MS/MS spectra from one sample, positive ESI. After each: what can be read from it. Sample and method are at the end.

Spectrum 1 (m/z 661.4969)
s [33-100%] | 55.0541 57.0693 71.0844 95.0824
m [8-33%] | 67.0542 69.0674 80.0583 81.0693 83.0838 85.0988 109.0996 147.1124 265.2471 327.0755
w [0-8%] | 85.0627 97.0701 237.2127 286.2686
Fragments with one fitting formula: 83.0838 C6H11+, 71.0844 C5H11+, 67.0542 C5H7+, 57.0693 C4H9+, 55.0541 C4H7+. Formula: undetermined. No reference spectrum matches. tR 3.5 min.

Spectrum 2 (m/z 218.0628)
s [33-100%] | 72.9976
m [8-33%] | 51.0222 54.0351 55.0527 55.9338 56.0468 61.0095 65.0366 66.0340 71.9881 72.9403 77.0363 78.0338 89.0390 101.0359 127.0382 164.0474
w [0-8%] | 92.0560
Fragments with one fitting formula: 89.0390 C7H5+, 78.0338 C5H4N+, 66.0340 C4H4N+, 55.0527 C4H7+, 54.0351 C3H4N+. Formula: undetermined. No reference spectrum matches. tR 0.7 min.

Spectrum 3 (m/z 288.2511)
s [33-100%] | 55.0535 [C4H7+] 70.0663 [C4H8N+] 153.0548
m [8-33%] | 51.0223 [C4H3+] 57.0556 65.0368 [C5H5+] 67.0535 [C5H7+] 77.0370 [C6H5+] 78.0416 81.0724 89.0429 90.0449 91.0508 103.0537 [C8H7+] 110.0525 132.0591 165.0648 190.0585
Ion formula probably C16H34NO3+. tR 1.4 min.

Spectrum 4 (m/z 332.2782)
s [33-100%] | 56.0493 [C3H6N+] 57.0687 [C4H9+] 58.0644 [C3H8N+] 74.0588 [C3H8NO+] 88.0760 [C4H10NO+]
m [8-33%] | 55.0167 [C3H3O+] 57.0344 [C3H5O+] 67.0527 [C5H7+] 70.0644 [C4H8N+] 77.0385 [C6H5+] 81.0697 [C6H9+] 85.1000 [C6H13+] 91.0536 [C7H7+] 92.0574 98.0603 [C5H8NO+] 123.9313 158.0534 221.1181
Ion formula probably C18H38NO4+. tR 1.9 min.

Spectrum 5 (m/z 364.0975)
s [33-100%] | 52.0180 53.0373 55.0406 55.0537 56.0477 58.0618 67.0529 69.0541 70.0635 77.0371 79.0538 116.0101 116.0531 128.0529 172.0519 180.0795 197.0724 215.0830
Fragments with one fitting formula: 70.0635 C4H8N+, 56.0477 C3H6N+, 55.0537 C4H7+, 52.0180 C3H2N+. Formula: undetermined. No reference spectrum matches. tR 1.0 min.

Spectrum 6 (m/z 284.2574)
s [33-100%] | 55.0530 [C4H7+] 70.0266 98.0589 [C5H8NO+] 99.0623
m [8-33%] | 54.0326 [C3H4N+] 55.0406 56.0494 [C3H6N+] 57.0316 58.0272 [C2H4NO+] 58.0691 60.0438 [C2H6NO+] 68.0455 71.0313 71.0846 [C5H11+] 77.0381 [C6H5+] 212.0764 240.7900
w [0-8%] | 105.0707 [C8H9+]
Ion formula probably C17H34NO2+. tR 2.0 min.

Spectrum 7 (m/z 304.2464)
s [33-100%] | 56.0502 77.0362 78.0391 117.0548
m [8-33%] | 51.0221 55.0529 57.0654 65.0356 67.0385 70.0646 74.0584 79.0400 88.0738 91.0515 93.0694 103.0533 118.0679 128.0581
Fragments with one fitting formula: 88.0738 C4H10NO+, 74.0584 C3H8NO+, 70.0646 C4H8N+, 56.0502 C3H6N+, 55.0529 C4H7+. Formula: undetermined. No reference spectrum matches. tR 1.4 min.

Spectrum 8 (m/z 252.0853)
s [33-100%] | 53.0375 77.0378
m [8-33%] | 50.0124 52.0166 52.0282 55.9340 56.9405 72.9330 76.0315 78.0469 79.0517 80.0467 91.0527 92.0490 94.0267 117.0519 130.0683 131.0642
Fragments with one fitting formula: 52.0166 C3H2N+. Formula: undetermined. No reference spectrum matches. tR 0.6 min.

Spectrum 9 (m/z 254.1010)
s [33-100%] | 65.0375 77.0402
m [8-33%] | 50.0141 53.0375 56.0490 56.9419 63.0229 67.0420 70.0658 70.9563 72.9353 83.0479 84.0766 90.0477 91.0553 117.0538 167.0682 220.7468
Fragments with one fitting formula: 117.0538 C5H9O3+, 70.0658 C4H8N+, 63.0229 C5H3+, 56.0490 C3H6N+. Formula: undetermined. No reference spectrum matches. tR 0.6 min.

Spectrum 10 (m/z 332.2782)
s [33-100%] | 55.0535 [C4H7+] 67.0520 70.0649
m [8-33%] | 52.0250 55.0169 [C3H3O+] 56.0509 56.9654 57.0336 [C3H5O+] 69.0698 [C5H9+] 77.0396 [C6H5+] 84.0738 88.0740 91.0512 105.0647 130.0727 151.0522 177.0502 218.0817
Ion formula probably C18H38NO4+. The call may need more than this one scan. tR 1.5 min.

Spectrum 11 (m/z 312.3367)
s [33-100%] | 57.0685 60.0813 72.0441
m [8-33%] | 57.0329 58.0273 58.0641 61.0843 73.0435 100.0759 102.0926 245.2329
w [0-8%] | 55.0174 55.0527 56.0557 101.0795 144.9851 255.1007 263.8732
Fragments with one fitting formula: 102.0926 C5H12NO+, 72.0441 C3H6NO+, 60.0813 C3H10N+, 58.0641 C3H8N+, 58.0273 C2H4NO+, 57.0685 C4H9+, 57.0329 C3H5O+, 55.0174 C3H3O+. Formula: undetermined. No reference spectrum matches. tR 3.5 min.

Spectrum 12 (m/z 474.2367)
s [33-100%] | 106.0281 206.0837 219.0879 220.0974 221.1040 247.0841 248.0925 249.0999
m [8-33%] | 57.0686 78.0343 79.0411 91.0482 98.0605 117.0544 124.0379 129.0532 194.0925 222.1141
Fragments with one fitting formula: 117.0544 C5H9O3+, 78.0343 C5H4N+, 57.0686 C4H9+. Formula: undetermined. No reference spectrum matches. tR 1.8 min.

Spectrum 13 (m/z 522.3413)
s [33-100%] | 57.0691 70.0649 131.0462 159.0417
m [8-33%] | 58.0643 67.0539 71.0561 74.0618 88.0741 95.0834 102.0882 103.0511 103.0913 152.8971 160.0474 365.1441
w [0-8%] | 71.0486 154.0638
Fragments with one fitting formula: 88.0741 C4H10NO+, 70.0649 C4H8N+, 58.0643 C3H8N+, 57.0691 C4H9+. Formula: undetermined. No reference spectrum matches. tR 2.3 min.

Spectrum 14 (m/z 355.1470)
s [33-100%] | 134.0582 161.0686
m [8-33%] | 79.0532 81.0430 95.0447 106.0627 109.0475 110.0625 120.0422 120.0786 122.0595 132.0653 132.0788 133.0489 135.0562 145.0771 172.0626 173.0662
Fragments with one fitting formula: 132.0653 C5H10NO3+. Formula: undetermined. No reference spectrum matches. tR 0.6 min.

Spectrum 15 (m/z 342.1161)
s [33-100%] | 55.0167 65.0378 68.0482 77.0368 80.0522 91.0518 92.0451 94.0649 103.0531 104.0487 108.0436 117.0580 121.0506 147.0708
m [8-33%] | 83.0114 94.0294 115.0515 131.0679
Fragments with one fitting formula: 55.0167 C3H3O+. Formula: undetermined. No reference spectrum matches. tR 0.9 min.

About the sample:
Source: Antarctic bacteria
Instrument: Agilent QTOF
Treatment: sodium nitroprusside (SNP)
Medium: CGA
Study: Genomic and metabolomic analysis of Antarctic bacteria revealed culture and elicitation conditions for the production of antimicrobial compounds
Keywords: Metabolome, Antarctic, Bacteria
